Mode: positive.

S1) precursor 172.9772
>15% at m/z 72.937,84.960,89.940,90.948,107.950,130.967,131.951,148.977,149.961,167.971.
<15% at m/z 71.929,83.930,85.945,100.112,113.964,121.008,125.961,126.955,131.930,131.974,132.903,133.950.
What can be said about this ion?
Reads as inorganic or metal-containing ion. Estimated probability 0.80. Elutes at 542 s.

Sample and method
Organism: Mus sp.
Acquired on: Q Exactive
Material: small intestine lumen contents
Data set: Mice GI lumen contents
MassIVE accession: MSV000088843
